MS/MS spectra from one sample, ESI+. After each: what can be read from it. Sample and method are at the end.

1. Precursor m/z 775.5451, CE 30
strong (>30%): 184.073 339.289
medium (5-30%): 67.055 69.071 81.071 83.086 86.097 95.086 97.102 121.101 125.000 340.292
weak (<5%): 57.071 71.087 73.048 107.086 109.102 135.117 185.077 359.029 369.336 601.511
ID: By mass alone: 95.086 C7H11+, 86.097 C5H12N+, 69.071 C5H9+. tR 529 s.

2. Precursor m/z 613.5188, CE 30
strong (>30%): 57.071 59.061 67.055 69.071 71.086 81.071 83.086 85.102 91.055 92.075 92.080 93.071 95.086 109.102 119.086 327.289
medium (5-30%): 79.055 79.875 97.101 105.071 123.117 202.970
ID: Best ion formula, uncertain: C40H69O4+. tR 531 s.

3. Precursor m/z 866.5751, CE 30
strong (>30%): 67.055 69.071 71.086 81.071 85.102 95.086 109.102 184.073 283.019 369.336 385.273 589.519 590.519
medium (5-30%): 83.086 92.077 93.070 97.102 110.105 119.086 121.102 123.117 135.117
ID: Peaks explained: 589.519 C38H69O4+, 369.336 C23H45O3+. Best ion formula, uncertain: C44H85NO13P+. Estimated probability 0.75. tR 531 s.

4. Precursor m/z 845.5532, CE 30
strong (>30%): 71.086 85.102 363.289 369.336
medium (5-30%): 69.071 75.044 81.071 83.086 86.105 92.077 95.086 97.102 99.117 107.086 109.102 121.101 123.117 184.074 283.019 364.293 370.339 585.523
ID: By mass alone: 85.102 C6H13+, 81.071 C6H9+, 71.086 C5H11+. tR 532 s.

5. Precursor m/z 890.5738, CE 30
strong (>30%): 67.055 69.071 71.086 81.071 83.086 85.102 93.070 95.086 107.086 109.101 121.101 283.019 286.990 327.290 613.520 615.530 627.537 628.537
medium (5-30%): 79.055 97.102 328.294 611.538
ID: Best ion formula, uncertain: C46H85NO13P+. This scan alone may not settle the call. Estimated probability 0.73. tR 533 s.

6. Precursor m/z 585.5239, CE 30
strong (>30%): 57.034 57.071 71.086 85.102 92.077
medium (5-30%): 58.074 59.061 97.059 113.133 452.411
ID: Best ion formula, uncertain: C39H69O3+. This ion alone may not settle the call. Estimated probability 0.67. tR 533 s.

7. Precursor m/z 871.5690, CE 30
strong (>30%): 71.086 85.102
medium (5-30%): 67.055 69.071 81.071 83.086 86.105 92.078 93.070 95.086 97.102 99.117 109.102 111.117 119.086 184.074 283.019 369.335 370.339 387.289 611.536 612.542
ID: By mass alone: 85.102 C6H13+, 83.086 C6H11+, 71.086 C5H11+. tR 534 s.

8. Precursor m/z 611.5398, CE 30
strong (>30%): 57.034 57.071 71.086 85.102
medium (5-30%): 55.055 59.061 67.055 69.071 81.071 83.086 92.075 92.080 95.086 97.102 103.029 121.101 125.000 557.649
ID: By mass alone: 85.102 C6H13+, 71.086 C5H11+, 57.071 C4H9+. tR 534 s.

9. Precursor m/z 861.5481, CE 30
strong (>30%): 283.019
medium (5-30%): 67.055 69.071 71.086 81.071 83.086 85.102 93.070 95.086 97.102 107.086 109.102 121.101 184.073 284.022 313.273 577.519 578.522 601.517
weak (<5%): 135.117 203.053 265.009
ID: Best ion formula, uncertain: C45H82O13P+. This ion alone may not settle the call. tR 534 s.

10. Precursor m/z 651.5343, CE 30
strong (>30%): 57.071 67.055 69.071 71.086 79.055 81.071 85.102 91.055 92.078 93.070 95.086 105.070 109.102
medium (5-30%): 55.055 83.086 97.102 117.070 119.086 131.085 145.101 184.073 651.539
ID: Assigned ions: 95.086 C7H11+, 91.055 C7H7+, 81.071 C6H9+, 67.055 C5H7+. Best ion formula, uncertain: C43H71O4+. tR 537 s.

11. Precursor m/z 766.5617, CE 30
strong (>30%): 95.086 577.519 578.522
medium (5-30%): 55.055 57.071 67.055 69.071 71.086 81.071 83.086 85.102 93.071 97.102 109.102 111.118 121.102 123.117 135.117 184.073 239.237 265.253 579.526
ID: Fragments: 577.519 C37H69O4+, 95.086 C7H11+, 81.071 C6H9+. Best ion formula, uncertain: C40H81NO10P+. Likely class: Glycerophospholipids. Estimated probability 0.80. tR 538 s.

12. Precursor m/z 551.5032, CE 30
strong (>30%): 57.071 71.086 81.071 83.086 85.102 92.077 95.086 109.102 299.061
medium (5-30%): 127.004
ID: Fragment formulas: 71.086 C5H11+, 57.071 C4H9+. Best ion formula, uncertain: C35H67O4+. tR 538 s.

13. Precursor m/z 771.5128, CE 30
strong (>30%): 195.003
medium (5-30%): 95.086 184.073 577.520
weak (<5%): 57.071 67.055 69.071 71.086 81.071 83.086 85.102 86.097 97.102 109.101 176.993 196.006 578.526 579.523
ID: Fragments: 195.003 C3H9NaO6P+, 109.101 C8H13+, 95.086 C7H11+, 81.071 C6H9+, 71.086 C5H11+, 57.071 C4H9+. Best ion formula, uncertain: C40H77NaO10P+. tR 538 s.

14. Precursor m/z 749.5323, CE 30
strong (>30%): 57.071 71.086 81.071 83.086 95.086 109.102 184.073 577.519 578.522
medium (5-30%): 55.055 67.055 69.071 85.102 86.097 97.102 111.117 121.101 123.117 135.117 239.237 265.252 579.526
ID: Candidate ion formulas, none certain: C40H78O10P+ (93% of fragment height). Top candidate: [M+H]+ of C40H77O10P. Under C40H78O10P+: peaks explained: 577.519 C37H69O4+, 95.086 C7H11+, 83.086 C6H11+, 81.071 C6H9+, 71.086 C5H11+, 57.071 C4H9+. tR 539 s.

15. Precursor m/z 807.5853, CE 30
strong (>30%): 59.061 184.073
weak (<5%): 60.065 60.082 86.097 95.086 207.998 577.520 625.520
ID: Best ion formula, uncertain: C42H84N2O10P+. This ion alone may not settle the call. Estimated probability 0.83. tR 539 s.

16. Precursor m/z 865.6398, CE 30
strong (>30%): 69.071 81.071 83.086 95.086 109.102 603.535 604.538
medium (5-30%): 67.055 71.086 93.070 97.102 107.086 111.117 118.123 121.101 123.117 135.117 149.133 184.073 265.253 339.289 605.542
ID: By mass alone: 95.086 C7H11+, 83.086 C6H11+, 81.071 C6H9+. tR 539 s.

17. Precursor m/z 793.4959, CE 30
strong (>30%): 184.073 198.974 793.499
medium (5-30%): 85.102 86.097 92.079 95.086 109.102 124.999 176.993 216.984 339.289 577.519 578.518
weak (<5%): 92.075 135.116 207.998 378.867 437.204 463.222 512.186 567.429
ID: By mass alone: 109.102 C8H13+, 95.086 C7H11+, 86.097 C5H12N+. tR 539 s.

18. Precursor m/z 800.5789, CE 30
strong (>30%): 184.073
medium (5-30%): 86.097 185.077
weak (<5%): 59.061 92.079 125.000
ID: Fragments: 184.073 C5H15NO4P+, 86.097 C5H12N+. Best ion formula, uncertain: C44H83NO9P+. Likely class: Glycerophospholipids. Estimated probability 0.88. tR 539 s.

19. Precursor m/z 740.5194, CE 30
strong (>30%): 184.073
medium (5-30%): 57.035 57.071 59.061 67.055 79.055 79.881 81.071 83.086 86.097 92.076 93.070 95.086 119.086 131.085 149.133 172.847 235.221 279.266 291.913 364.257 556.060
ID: Ion formula C41H75NO8P+; adduct and structure open. Likely class: Glycerophospholipids. This scan alone may not settle the call. Estimated probability 0.96. tR 539 s.

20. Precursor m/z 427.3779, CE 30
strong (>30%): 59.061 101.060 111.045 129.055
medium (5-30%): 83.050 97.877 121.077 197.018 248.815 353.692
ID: Fragments: 129.055 C6H9O3+, 111.045 C6H7O2+, 101.060 C5H9O2+, 83.050 C5H7O+. Ion C26H51O4+, likely [M+H]+ of C26H50O4; structure open. Likely class: Fatty Acyls. Estimated probability 0.94. tR 540 s.
Structure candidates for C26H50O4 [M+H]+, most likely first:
  bis(8-methylnonyl) hexanedioate, CC(C)CCCCCCCOC(=O)CCCCC(=O)OCCCCCCCC(C)C: 0.21
  didecyl hexanedioate, CCCCCCCCCCOC(=O)CCCCC(=O)OCCCCCCCCCC: 0.08
  bis(5-methyl-2-propan-2-ylhexyl) hexanedioate, CC(C)CCC(COC(=O)CCCCC(=O)OCC(CCC(C)C)C(C)C)C(C)C: 0.03
  something else: 0.68

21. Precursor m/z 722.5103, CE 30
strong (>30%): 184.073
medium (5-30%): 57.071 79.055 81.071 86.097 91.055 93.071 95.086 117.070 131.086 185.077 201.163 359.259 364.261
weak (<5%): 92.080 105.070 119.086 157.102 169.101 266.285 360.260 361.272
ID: Peaks explained: 364.261 C18H39NO4P+, 184.073 C5H15NO4P+, 131.086 C10H11+, 117.070 C9H9+. Best ion formula, uncertain: C41H73NO7P+. Estimated probability 0.61. tR 541 s.

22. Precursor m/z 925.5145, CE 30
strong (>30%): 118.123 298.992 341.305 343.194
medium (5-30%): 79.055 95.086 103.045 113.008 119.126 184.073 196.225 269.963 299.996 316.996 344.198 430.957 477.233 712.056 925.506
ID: By mass alone: 118.123 C6H16NO+, 95.086 C7H11+, 79.055 C6H7+. tR 541 s.

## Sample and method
Sample origin: Homo sapiens
Instrument: Thermo Q Exactive Orbitrap
Genotype: IFITM3 overexpression
Strain: THP1
Material: cultured cells
Sample: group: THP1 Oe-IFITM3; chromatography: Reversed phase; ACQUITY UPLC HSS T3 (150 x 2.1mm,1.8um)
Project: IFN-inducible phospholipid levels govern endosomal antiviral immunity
